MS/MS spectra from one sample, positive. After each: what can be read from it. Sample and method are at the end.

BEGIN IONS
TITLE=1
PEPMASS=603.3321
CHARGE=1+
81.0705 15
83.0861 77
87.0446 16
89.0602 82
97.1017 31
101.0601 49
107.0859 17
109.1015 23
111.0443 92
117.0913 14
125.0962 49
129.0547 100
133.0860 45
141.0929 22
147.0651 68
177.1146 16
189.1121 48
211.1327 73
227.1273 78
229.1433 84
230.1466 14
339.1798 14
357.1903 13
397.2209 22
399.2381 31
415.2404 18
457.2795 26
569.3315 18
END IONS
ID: By mass alone: 129.0547 C6H9O3+, 125.0962 C8H13O+, 117.0913 C6H13O2+, 111.0443 C6H7O2+, 109.1015 C8H13+, 107.0859 C8H11+, 101.0601 C5H9O2+, 97.1017 C7H13+, 89.0602 C4H9O2+, 87.0446 C4H7O2+, 83.0861 C6H11+, 81.0705 C6H9+. It comes off at 303 s.

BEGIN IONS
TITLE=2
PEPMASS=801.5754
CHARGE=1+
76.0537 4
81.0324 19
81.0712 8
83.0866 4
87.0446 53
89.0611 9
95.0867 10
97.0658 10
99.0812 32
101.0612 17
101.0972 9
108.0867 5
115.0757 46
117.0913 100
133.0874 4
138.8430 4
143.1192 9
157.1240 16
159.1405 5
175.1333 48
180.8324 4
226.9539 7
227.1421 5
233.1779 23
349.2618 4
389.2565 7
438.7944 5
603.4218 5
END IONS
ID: By mass alone: 117.0913 C6H13O2+, 115.0757 C6H11O2+, 99.0812 C6H11O+, 87.0446 C4H7O2+. It comes off at 444 s.

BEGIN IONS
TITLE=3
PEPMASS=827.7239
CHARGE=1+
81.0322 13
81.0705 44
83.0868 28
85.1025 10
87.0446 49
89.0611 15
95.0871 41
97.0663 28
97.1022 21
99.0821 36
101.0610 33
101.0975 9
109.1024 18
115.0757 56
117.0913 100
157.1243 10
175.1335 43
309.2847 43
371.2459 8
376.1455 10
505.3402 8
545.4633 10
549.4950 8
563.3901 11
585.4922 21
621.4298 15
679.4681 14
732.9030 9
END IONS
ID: By mass alone: 117.0913 C6H13O2+, 115.0757 C6H11O2+, 87.0446 C4H7O2+, 81.0705 C6H9+. It comes off at 451 s.

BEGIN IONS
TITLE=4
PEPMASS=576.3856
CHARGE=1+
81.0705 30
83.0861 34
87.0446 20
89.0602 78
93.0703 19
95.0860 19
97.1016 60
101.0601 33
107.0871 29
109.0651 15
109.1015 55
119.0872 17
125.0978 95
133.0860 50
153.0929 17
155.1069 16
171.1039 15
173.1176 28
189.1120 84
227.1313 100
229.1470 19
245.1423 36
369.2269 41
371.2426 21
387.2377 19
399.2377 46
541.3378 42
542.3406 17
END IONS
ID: By mass alone: 173.1176 C9H17O3+, 155.1069 C9H15O2+, 109.1015 C8H13+, 109.0651 C7H9O+, 101.0601 C5H9O2+, 97.1016 C7H13+, 95.0860 C7H11+, 93.0703 C7H9+, 89.0602 C4H9O2+, 87.0446 C4H7O2+, 83.0861 C6H11+, 81.0705 C6H9+. It comes off at 302 s.

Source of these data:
Sample origin: Homo sapiens
Acquired on: Q Exactive
Preparation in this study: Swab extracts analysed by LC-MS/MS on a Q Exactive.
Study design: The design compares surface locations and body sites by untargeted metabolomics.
Run details: area: right; material: skin swab
Dataset: MS Human habitat Group 3
Keywords: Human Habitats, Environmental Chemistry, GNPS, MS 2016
